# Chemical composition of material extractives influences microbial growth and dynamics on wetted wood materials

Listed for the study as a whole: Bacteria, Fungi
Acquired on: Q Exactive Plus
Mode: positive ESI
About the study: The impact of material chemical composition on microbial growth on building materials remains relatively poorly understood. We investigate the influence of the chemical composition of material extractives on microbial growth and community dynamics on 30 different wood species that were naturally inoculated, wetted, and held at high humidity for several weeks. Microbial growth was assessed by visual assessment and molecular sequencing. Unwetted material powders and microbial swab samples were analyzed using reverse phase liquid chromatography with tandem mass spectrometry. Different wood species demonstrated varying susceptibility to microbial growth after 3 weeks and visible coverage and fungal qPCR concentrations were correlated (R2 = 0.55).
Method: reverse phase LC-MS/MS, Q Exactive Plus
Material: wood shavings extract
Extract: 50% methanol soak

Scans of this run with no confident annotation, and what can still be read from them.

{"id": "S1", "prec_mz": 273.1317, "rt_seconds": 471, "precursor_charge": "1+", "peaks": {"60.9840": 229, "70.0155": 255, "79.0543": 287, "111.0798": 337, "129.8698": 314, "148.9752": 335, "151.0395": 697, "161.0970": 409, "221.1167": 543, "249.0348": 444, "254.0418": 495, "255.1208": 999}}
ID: Precursor loses H2O to 255.1208, C6H10O5 to 111.0798. By mass alone: 79.0543 C6H7+. Ranked ion formulas (unconfirmed): C8H22ClN4O4+ (67% of fragment height). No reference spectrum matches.

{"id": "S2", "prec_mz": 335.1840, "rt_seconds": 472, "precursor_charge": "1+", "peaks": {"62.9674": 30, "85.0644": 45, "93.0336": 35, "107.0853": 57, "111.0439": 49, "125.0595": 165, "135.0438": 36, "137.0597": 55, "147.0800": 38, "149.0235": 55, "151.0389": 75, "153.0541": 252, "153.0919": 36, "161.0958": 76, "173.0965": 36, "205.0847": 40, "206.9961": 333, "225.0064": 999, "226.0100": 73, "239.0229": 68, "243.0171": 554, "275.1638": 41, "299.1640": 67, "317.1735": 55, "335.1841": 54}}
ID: By mass alone: 153.0541 C8H9O3+, 137.0597 C8H9O2+, 125.0595 C7H9O2+, 107.0853 C8H11+. No formula scored well. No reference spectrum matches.

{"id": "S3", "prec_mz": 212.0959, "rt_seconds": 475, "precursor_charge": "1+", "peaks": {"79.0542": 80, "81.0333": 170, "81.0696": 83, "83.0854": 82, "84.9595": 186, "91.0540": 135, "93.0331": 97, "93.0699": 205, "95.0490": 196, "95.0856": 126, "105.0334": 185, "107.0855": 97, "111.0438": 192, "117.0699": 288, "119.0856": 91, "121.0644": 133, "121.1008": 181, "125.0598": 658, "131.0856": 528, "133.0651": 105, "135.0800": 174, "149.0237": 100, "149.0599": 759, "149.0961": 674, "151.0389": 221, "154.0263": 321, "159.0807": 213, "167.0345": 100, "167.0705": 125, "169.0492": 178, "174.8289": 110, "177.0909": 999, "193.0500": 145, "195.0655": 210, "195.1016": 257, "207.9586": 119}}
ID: By mass alone: 149.0961 C10H13O+, 135.0800 C9H11O+, 131.0856 C10H11+, 121.1008 C9H13+, 119.0856 C9H11+, 117.0699 C9H9+, 107.0855 C8H11+, 95.0856 C7H11+, 93.0699 C7H9+, 91.0540 C7H7+, 83.0854 C6H11+, 81.0696 C6H9+, 79.0542 C6H7+. No formula scored well. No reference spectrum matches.

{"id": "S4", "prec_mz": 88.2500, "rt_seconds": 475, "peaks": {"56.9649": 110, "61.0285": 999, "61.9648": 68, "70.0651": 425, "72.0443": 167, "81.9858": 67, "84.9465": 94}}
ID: No formula scored well. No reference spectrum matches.

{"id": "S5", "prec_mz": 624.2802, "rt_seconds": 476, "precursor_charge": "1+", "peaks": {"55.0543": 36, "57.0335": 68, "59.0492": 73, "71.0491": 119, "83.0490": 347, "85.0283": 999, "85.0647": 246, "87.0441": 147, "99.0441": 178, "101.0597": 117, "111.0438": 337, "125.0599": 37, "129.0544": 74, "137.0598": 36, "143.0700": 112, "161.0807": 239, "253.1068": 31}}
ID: By mass alone: 161.0807 C7H13O4+, 143.0700 C7H11O3+, 129.0544 C6H9O3+, 111.0438 C6H7O2+, 101.0597 C5H9O2+, 99.0441 C5H7O2+, 87.0441 C4H7O2+, 85.0647 C5H9O+, 85.0283 C4H5O2+, 83.0490 C5H7O+, 71.0491 C4H7O+, 59.0492 C3H7O+, 57.0335 C3H5O+. Ranked ion formulas (unconfirmed): C34H42NO10+ (100% of fragment height). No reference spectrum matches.

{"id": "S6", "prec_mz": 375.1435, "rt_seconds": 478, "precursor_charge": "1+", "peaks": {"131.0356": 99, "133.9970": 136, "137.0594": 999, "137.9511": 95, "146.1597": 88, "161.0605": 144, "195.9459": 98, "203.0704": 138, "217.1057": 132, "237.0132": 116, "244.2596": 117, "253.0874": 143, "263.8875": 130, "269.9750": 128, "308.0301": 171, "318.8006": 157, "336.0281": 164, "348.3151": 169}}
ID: Likely formula C20H22O7 ([M+H]+, ion C20H23O7+).

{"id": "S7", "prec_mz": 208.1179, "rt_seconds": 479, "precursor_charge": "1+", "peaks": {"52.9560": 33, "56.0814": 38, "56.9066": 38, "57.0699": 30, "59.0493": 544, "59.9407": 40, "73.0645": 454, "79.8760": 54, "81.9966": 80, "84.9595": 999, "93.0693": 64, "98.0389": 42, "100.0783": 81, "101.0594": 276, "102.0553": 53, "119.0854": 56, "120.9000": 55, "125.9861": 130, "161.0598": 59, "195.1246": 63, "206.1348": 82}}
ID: Best ion formula, uncertain: C8H18NO5+. (p = 0.73).
Assigned peaks: 59.0493: C3H7O+; 73.0645: C4H9O+; 93.0693: C7H9+; 101.0594: C5H9O2+; 102.0553: C4H8NO2+

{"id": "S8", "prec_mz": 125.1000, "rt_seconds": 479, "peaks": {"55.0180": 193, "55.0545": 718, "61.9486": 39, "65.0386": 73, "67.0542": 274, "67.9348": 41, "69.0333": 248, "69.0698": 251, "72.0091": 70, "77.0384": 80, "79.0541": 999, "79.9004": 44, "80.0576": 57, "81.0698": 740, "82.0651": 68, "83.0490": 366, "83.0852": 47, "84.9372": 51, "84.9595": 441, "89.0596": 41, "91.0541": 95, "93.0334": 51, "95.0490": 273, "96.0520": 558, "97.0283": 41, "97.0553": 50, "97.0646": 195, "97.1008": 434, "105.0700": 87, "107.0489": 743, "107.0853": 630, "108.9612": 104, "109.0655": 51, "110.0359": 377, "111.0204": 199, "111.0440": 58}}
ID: No formula scored well. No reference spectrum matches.

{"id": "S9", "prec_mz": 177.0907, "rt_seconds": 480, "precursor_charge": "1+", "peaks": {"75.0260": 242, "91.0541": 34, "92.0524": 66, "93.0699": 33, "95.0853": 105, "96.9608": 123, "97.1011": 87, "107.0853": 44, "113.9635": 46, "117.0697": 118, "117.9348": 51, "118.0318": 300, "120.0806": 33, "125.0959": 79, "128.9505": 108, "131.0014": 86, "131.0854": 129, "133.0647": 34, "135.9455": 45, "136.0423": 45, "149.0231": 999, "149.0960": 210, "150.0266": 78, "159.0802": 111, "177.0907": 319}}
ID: The ion is C11H13O2+. This ion alone may not settle the call. Some main peaks are unassigned, so the spectrum may be mixed.

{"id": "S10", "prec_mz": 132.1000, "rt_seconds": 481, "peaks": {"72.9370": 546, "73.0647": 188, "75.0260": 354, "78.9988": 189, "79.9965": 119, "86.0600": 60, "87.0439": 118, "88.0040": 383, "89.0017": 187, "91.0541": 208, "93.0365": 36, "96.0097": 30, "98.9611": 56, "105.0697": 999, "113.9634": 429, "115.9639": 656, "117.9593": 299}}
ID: By mass alone: 87.0439 C4H7O2+, 86.0600 C4H8NO+, 73.0647 C4H9O+. No formula scored well. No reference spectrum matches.

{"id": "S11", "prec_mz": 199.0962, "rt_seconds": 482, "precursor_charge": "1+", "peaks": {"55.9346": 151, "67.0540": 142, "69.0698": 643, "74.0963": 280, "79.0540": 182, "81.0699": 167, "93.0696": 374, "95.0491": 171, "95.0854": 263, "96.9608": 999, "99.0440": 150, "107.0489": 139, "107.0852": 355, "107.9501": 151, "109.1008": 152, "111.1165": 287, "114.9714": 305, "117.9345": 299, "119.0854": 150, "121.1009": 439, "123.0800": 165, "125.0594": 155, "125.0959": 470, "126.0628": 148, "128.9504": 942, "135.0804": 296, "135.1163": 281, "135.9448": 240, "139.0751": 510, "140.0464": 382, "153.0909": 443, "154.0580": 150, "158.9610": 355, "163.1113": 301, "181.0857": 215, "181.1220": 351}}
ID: The ion is C10H15O4+. (p = 0.93).
Assigned peaks: 67.0540: C5H7+; 69.0698: C5H9+; 79.0540: C6H7+; 81.0699: C6H9+; 93.0696: C7H9+; 95.0491: C6H7O+; 95.0854: C7H11+; 99.0440: C5H7O2+; 107.0489: C7H7O+ loss of C3H8O3; 107.0852: C8H11+ loss of C2H4O4; 109.1008: C8H13+ loss of C2H2O4; 111.1165: C8H15+ loss of C2O4; 119.0854: C9H11+ loss of CH4O4; 121.1009: C9H13+ loss of CH2O4; 123.0800: C8H11O+ loss of C2H4O3; 125.0594: C7H9O2+ loss of C3H6O2; 125.0959: C8H13O+ loss of C2H2O3; 135.0804: C9H11O+ loss of CH2O2 + H2O; 139.0751: C8H11O2+ loss of C2H4O2; 140.0464: C7H8O3+•; 153.0909: C9H13O2+ loss of CH2O2; 181.0857: C10H13O3+ loss of H2O

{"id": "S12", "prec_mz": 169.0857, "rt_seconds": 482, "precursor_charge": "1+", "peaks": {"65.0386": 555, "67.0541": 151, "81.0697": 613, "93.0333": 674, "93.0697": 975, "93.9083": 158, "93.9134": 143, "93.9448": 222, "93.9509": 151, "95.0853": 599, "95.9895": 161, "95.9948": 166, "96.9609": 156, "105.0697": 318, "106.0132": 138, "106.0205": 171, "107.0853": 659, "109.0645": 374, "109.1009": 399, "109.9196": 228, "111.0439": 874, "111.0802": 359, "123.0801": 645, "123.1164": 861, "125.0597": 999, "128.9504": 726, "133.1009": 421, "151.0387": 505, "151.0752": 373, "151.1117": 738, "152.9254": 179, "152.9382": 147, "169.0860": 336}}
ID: Best ion formula, uncertain: C9H13O3+. This spectrum alone may not be enough to confirm it. (p = 0.82).
Assigned peaks: 65.0386: C5H5+; 67.0541: C5H7+; 81.0697: C6H9+ loss of C3H4O3; 93.0333: C6H5O+ loss of C3H8O2; 93.0697: C7H9+ loss of C2H4O3; 95.0853: C7H11+ loss of C2H2O3; 105.0697: C8H9+ loss of CH2O2 + H2O; 107.0853: C8H11+ loss of CH2O3; 109.0645: C7H9O+ loss of C2H4O2; 111.0439: C6H7O2+ loss of C3H6O; 111.0802: C7H11O+ loss of C2H2O2; 123.0801: C8H11O+ loss of CH2O2; 125.0597: C7H9O2+ loss of C2H4O; 151.0752: C9H11O2+ loss of H2O; 169.0860: C9H13O3+ (precursor)

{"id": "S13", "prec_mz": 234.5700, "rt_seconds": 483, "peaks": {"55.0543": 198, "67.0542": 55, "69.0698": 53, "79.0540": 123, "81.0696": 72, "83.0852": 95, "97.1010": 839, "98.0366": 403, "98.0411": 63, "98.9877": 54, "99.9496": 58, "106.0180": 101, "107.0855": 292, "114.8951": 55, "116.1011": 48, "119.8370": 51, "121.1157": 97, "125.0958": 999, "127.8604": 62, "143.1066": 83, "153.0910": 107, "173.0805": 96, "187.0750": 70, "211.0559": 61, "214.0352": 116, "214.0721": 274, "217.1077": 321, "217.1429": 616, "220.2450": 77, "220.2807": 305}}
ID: No formula scored well. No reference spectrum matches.

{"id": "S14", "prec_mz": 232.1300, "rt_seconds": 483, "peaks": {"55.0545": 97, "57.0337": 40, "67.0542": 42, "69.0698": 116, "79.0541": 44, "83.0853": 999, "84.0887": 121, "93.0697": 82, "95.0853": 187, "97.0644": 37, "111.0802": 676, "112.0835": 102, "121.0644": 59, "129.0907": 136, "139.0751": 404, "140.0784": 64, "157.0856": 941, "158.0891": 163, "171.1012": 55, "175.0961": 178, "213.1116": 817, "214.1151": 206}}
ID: By mass alone: 171.1012 C9H15O3+, 157.0856 C8H13O3+, 129.0907 C7H13O2+, 121.0644 C8H9O+, 111.0802 C7H11O+, 95.0853 C7H11+, 93.0697 C7H9+, 83.0853 C6H11+, 69.0698 C5H9+, 55.0545 C4H7+. No formula scored well. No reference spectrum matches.

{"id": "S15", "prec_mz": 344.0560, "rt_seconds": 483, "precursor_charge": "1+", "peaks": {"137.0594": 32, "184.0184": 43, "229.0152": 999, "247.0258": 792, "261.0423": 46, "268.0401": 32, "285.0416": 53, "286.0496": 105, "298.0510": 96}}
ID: Best ion formula, uncertain: C15H13F3NO3S+.

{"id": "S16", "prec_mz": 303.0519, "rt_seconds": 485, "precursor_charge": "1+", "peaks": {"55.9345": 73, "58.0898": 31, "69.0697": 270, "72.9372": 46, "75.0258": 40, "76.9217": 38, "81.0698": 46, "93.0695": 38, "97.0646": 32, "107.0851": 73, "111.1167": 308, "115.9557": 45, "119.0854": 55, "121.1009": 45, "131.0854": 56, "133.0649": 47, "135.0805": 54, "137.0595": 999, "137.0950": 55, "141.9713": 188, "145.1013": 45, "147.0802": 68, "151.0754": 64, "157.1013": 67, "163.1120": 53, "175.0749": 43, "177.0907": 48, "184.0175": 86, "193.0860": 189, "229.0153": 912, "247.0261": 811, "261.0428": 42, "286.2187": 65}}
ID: By mass alone: 163.1120 C11H15O+, 151.0754 C9H11O2+, 135.0805 C9H11O+, 131.0854 C10H11+, 119.0854 C9H11+, 107.0851 C8H11+, 69.0697 C5H9+. Ranked ion formulas (unconfirmed): C12H15O7S+ (87% of fragment height). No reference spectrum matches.
